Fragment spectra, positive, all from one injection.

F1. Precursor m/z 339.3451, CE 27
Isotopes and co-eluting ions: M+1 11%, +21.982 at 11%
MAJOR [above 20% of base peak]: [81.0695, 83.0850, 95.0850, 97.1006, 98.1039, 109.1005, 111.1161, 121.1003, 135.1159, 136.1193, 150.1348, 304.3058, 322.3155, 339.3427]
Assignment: Tentatively the lipid FA 22:1 amide (C22H43NO, [M+H]+). The selected precursor is its M+1 isotope peak. Confidence 0.91. RT = 9.0 min

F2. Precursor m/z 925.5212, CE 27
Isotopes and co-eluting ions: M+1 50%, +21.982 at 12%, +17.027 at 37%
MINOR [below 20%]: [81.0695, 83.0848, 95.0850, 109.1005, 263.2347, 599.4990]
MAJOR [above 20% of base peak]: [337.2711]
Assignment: Likely DLCL 36:4, CCCCCC=CC=CCCCCCCCCC(=O)OCC(O)COP(=O)(O)OCC(O)COP(=O)(O)OCC(O)COC(=O)CCCCCCCCC=CC=CCCCCC or a close isomer (C45H82O15P2, [M+H]+). Class: Glycerophospholipids. Confidence 0.74. RT = 9.0 min.
Fragment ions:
- 599.4990 C39H67O4+
- 337.2711 C21H37O3+
- 95.0850 C7H11+
Possible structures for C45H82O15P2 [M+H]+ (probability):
- DLCL 36:4, CCCCCC=CC=CCCCCCCCCC(=O)OCC(O)COP(=O)(O)OCC(O)COP(=O)(O)OCC(O)COC(=O)CCCCCCCCC=CC=CCCCCC (40%)
- not listed (60%)

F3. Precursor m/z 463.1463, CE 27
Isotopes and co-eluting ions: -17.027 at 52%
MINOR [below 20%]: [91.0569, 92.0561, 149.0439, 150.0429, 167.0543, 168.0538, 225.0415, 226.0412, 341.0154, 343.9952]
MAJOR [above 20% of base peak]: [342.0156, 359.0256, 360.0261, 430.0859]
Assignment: Likely siloxane background ion. A better scan would help confirm this. Confidence 0.93. RT = 8.9 min

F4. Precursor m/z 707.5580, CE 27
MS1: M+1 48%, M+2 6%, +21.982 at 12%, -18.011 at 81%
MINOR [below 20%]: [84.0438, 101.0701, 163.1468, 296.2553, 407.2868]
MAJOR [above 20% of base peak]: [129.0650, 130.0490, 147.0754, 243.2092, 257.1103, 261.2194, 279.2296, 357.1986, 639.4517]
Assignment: Ion formula probably C41H75N2O7+. Confidence 0.59. RT = 9.0 min.
Fragment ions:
- 407.2868 C23H39N2O4+
- 357.1986 C17H29N2O6+
- 279.2296 C18H31O2+
- 261.2194 C18H29O+
- 243.2092 C18H27+
- 163.1468 C12H19+
- 147.0754 C5H11N2O3+
- 130.0490 C5H8NO3+
- 129.0650 C5H9N2O2+
- 101.0701 C4H9N2O+
- 84.0438 C4H6NO+

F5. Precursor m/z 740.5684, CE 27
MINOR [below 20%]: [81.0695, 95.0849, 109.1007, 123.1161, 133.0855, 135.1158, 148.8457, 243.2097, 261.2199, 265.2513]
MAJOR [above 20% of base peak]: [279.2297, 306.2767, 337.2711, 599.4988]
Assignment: Candidate ion formulas, none certain: C42H78NO9+, score 0.89. The first would be C42H77NO9 as [M+H]+. Under C42H78NO9+: peaks explained: 599.4988 C39H67O4+, 337.2711 C21H37O3+, 306.2767 C20H36NO+, 279.2297 C18H31O2+, 265.2513 C18H33O+, 261.2199 C18H29O+, 243.2097 C18H27+, 135.1158 C10H15+, 123.1161 C9H15+, 109.1007 C8H13+, 95.0849 C7H11+, 81.0695 C6H9+. The spectrum may be mixed. RT = 9.0 min

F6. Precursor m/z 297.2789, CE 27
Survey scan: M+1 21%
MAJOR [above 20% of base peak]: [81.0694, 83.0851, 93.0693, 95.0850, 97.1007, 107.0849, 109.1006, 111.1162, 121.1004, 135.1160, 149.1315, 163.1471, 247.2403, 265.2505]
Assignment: C19H37O2+; most likely C19H36O2 as [M+H]+. No structure assigned. Class: Fatty Acyls. Confidence 0.94. RT = 9.0 min.
Fragment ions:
- 265.2505 C18H33O+ (loss of CH4O)
- 247.2403 C18H31+ (loss of CH6O2)
- 163.1471 C12H19+
- 149.1315 C11H17+
- 135.1160 C10H15+
- 121.1004 C9H13+
- 111.1162 C8H15+
- 109.1006 C8H13+
- 107.0849 C8H11+
- 97.1007 C7H13+
- 95.0850 C7H11+
- 93.0693 C7H9+
- 83.0851 C6H11+
- 81.0694 C6H9+

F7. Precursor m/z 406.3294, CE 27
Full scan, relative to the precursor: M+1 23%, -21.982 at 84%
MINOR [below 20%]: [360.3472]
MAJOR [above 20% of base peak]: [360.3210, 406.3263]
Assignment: Ion formula probably C23H45NNaO3+. Confidence 0.84. RT = 9.0 min.
Fragment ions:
- 406.3263 C23H45NNaO3+ (precursor)
- 360.3210 C22H43NNaO+ (loss of CH2O2)
Possible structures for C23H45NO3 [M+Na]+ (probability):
- Serinolamide A, CCCCCCCCCCCCCC=CCCC(=O)N(C)C(CO)COC (27%)
- 11-(dodecanoylamino)undecanoic acid, CCCCCCCCCCCC(=O)NCCCCCCCCCCC(=O)O (4%)
- not listed (69%)

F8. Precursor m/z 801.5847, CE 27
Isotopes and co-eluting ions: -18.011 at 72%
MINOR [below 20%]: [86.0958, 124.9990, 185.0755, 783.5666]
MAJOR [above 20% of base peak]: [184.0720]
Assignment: Likely the lipid PC 36:3;O (C44H82NO9P, [M+H]+). The selected precursor is its M+1 isotope peak. Confidence 0.81. RT = 9.0 min

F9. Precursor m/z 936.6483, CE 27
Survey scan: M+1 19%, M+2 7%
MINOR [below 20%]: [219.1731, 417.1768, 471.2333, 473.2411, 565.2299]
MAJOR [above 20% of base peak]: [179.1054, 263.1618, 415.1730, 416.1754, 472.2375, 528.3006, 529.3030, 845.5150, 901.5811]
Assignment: Tentatively CC(C)(C)c1cc(CCC(=O)OCC(CO)(COC(=O)CCc2cc(C(C)(C)C)c(O)c(C(C)(C)C)c2)COC(=O)CCc2cc(C(C)(C)C)c(O)c(C(C)(C)C)c2)cc(C(C)(C)C)c1O (C56H84O10, [M+NH4]+). The selected precursor is its M+2 isotope peak. Confidence 0.55. RT = 8.9 min

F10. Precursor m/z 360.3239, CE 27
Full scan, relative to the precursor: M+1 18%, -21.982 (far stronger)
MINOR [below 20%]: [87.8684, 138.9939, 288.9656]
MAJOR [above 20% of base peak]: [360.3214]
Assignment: Ion formula C22H43NNaO+; adduct and structure open. Another ion of the same compound would help confirm this. RT = 8.9 min

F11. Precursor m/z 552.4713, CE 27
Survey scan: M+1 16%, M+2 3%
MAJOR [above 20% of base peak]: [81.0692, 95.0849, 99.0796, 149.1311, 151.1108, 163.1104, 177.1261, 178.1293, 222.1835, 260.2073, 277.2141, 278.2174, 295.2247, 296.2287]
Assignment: Ion formula probably C34H63O5+. The selected precursor is its M+1 isotope peak. Confidence 0.69. RT = 9.0 min

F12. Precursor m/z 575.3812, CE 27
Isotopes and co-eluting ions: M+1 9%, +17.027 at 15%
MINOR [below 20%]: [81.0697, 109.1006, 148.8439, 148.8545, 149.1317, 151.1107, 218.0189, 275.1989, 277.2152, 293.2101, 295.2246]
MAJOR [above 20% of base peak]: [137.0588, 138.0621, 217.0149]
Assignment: C30H56NO7S+; most likely C30H52O7S as [M+NH4]+. No structure assigned. The selected precursor is its M+1 isotope peak. Confidence 0.91. RT = 9.0 min

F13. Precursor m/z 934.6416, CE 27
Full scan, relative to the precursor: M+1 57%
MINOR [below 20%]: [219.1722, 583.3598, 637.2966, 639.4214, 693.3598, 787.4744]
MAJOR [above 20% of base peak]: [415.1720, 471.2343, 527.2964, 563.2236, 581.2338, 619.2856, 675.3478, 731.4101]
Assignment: Tentatively CC(C)(C)c1cc(CCC(=O)OCC(CO)(COC(=O)CCc2cc(C(C)(C)C)c(O)c(C(C)(C)C)c2)COC(=O)CCc2cc(C(C)(C)C)c(O)c(C(C)(C)C)c2)cc(C(C)(C)C)c1O (C56H84O10, [M+NH4]+). Confidence 0.70. RT = 8.9 min.
Fragment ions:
- 639.4214 C39H59O7+
- 637.2966 C36H45O10+
- 583.3598 C35H51O7+
- 581.2338 C32H37O10+
- 527.2964 C31H43O7+
- 471.2343 C27H35O7+
- 415.1720 C23H27O7+
- 219.1722 C15H23O+
Possible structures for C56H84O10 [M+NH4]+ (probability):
- CC(C)(C)c1cc(CCC(=O)OCC(CO)(COC(=O)CCc2cc(C(C)(C)C)c(O)c(C(C)(C)C)c2)COC(=O)CCc2cc(C(C)(C)C)c(O)c(C(C)(C)C)c2)cc(C(C)(C)C)c1O (70%)
- not listed (30%)

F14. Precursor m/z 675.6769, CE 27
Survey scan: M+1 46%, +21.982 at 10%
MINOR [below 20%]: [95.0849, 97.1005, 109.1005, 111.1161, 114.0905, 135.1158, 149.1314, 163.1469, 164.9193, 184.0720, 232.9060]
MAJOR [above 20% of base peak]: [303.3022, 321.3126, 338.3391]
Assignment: Ion formula probably C44H87N2O2+. Confidence 0.52. RT = 9.0 min.
Fragment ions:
- 338.3391 C22H44NO+
- 321.3126 C22H41O+
- 303.3022 C22H39+
- 163.1469 C12H19+
- 149.1314 C11H17+
- 135.1158 C10H15+
- 114.0905 C6H12NO+
- 111.1161 C8H15+
- 109.1005 C8H13+
- 97.1005 C7H13+
- 95.0849 C7H11+

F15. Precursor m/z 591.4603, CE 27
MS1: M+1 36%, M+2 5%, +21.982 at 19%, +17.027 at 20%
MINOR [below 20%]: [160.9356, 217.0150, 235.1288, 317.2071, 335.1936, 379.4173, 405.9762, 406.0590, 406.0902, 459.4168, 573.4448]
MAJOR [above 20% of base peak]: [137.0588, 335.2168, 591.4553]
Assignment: C34H64NaO6+; most likely C34H64O6 as [M+Na]+. No structure assigned. Class: Fatty Acyls. Another ion of the same compound would help confirm this. Confidence 0.85. RT = 9.0 min.
Fragment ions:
- 591.4553 C34H64NaO6+ (precursor)
- 573.4448 C34H62NaO5+ (loss of H2O)
- 335.2168 C18H32NaO4+
- 235.1288 C12H20NaO3+
- 137.0588 C8H9O2+

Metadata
Sample origin: Helicoverpa armigera
Mass spectrometer: Thermo Fusion Tribrid Orbitrap
Method: positive mode
Material: whole larvae
Treatment: artificial diet (control)
Time: late response (48 h)
Medium: artificial diet
This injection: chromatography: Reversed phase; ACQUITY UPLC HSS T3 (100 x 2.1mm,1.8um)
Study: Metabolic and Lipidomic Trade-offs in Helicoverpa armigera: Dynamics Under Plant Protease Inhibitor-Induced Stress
